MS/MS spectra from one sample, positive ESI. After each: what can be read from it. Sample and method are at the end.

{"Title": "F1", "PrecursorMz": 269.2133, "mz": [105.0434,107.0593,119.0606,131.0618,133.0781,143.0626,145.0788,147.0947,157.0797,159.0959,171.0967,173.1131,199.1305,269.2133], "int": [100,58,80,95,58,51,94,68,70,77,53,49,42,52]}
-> Unknown. It comes off at 392 s.

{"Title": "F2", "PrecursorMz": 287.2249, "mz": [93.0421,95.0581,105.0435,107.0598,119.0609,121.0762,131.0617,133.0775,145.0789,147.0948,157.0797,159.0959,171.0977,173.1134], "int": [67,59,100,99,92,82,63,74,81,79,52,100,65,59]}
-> By mass alone: 119.0609 C7H7N2+. It comes off at 394 s.

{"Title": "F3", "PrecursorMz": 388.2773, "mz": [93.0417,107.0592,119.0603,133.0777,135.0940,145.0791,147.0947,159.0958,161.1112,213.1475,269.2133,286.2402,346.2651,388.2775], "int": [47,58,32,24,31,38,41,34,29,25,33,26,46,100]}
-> Precursor loses C2H2O to 346.2651. By mass alone: 119.0603 C7H7N2+. It comes off at 394 s.

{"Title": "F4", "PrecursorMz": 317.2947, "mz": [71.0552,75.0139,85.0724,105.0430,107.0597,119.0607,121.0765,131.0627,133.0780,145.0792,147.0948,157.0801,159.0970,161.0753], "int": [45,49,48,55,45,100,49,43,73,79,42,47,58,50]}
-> By mass alone: 119.0607 C7H7N2+. It comes off at 395 s.

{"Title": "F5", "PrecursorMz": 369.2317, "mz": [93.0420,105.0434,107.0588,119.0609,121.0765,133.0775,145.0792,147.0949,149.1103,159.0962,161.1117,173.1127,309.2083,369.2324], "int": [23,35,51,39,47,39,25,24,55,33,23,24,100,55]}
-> By mass alone: 119.0609 C7H7N2+. It comes off at 400 s.

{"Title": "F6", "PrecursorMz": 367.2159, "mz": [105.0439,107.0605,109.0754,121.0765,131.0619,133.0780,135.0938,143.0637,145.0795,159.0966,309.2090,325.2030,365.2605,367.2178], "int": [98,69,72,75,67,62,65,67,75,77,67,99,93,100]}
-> By mass alone: 107.0605 C6H7N2+. It comes off at 405 s.

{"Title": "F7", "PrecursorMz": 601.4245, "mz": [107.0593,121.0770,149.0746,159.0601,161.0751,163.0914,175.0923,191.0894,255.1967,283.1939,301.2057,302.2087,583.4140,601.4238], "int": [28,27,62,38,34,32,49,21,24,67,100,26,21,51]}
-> Precursor loses H2O to 583.4140. It comes off at 407 s.

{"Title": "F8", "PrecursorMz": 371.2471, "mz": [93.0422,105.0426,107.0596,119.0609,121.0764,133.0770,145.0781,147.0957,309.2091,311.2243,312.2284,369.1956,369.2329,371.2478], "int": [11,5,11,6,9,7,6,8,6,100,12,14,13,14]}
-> Precursor loses C2H4O2 to 311.2243. It comes off at 408 s.

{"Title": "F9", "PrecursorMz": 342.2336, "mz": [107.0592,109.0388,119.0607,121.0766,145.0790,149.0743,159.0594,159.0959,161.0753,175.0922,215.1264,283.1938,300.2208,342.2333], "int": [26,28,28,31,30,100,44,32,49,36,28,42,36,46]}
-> By mass alone: 119.0607 C7H7N2+. It comes off at 408 s.

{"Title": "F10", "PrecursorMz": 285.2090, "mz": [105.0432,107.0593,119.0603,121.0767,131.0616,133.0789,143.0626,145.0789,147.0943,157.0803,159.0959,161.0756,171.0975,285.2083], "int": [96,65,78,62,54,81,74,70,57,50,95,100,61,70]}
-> By mass alone: 119.0603 C7H7N2+. It comes off at 415 s.

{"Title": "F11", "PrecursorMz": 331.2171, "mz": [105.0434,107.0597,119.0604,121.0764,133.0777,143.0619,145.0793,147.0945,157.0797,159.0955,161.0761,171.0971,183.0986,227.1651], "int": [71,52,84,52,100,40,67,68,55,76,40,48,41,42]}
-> By mass alone: 119.0604 C7H7N2+. It comes off at 419 s.

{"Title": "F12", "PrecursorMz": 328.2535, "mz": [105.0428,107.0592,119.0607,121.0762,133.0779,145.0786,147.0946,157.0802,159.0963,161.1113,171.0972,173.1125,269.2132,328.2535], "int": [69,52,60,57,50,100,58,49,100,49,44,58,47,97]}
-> By mass alone: 119.0607 C7H7N2+. It comes off at 424 s.

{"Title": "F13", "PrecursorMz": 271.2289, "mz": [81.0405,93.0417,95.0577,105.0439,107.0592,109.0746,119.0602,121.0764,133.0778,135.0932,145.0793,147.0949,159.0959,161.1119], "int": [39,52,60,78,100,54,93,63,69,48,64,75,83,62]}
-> Unassigned. It comes off at 431 s.

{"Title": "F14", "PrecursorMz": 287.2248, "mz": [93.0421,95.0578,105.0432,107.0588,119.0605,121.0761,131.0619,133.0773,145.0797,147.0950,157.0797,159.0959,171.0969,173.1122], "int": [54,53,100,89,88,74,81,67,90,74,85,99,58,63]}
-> By mass alone: 119.0605 C7H7N2+. It comes off at 432 s.

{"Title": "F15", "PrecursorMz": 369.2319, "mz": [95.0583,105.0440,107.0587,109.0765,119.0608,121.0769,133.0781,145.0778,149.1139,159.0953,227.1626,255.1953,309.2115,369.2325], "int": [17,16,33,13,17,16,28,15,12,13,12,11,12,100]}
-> By mass alone: 119.0608 C7H7N2+, 109.0765 C6H9N2+. It comes off at 433 s.

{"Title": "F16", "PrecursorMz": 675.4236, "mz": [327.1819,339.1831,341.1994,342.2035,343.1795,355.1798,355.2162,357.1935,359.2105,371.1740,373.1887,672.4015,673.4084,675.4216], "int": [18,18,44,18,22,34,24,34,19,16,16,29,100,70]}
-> No confident match or formula. It comes off at 433 s.

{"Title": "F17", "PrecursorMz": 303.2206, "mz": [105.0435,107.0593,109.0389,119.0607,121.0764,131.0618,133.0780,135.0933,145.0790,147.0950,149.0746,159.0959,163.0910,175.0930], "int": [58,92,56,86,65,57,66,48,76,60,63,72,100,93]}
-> No annotation. It comes off at 435 s.

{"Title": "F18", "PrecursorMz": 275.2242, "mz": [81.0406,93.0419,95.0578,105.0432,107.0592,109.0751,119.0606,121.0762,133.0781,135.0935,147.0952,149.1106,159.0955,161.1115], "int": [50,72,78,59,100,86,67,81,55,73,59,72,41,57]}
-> By mass alone: 119.0606 C7H7N2+. It comes off at 435 s.

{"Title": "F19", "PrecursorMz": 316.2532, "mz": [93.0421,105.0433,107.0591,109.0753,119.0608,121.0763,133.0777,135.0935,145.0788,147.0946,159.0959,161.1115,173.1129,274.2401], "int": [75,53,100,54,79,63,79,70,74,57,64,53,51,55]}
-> No confident match or formula. It comes off at 435 s.

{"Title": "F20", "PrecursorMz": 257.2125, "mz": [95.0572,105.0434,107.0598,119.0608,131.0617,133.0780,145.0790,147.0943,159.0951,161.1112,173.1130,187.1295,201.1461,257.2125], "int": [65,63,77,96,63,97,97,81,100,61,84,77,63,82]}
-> No annotation. It comes off at 436 s.

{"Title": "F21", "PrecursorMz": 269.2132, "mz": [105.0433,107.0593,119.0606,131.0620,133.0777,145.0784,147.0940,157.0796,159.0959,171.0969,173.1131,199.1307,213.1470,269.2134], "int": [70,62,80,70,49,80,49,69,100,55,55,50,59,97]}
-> Unknown. It comes off at 437 s.

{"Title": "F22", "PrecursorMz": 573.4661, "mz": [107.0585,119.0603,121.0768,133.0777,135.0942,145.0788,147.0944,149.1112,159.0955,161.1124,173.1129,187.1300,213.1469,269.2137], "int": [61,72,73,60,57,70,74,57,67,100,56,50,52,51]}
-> By mass alone: 119.0603 C7H7N2+. It comes off at 441 s.

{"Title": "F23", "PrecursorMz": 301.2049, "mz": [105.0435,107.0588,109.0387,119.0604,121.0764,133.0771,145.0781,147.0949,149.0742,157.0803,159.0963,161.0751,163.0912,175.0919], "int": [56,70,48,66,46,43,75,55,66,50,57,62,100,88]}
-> No confident match or formula. It comes off at 443 s.

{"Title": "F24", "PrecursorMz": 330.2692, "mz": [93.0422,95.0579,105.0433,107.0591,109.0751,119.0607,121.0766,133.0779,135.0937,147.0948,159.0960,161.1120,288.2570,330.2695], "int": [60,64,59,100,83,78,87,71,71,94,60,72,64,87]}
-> Precursor loses C2H2O to 288.2570. By mass alone: 119.0607 C7H7N2+. It comes off at 453 s.

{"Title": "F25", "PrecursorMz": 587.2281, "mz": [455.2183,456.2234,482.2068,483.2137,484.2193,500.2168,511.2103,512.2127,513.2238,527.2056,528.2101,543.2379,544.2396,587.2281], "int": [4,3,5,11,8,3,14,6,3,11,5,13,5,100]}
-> Candidate ion formulas, none certain: C26H39N2O11S+, score 0.14. Precursor loses CO2 to 543.2379, C2H4O2 to 527.2056. It comes off at 457 s.

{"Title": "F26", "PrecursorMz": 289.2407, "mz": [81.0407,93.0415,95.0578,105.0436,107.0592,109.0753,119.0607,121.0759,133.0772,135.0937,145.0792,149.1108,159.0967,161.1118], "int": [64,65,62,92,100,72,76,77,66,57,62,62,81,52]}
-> By mass alone: 119.0607 C7H7N2+. It comes off at 462 s.

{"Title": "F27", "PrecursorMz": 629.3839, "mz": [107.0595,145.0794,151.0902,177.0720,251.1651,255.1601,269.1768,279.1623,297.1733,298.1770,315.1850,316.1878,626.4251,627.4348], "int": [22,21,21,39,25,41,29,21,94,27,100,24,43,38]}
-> Unknown. It comes off at 465 s.

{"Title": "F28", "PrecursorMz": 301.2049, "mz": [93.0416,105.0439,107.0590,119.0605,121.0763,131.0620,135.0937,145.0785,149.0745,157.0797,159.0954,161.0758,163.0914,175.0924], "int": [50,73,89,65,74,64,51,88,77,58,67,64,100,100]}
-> No confident match or formula. It comes off at 470 s.

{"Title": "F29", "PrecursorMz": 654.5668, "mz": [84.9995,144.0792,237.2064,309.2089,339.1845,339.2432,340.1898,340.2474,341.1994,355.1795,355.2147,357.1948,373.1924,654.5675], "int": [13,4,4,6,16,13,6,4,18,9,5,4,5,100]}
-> Not annotated. It comes off at 479 s.

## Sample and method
Species: Lobophytum sp.
MS platform: maXis
Sample metadata: material: soft coral extract
Study: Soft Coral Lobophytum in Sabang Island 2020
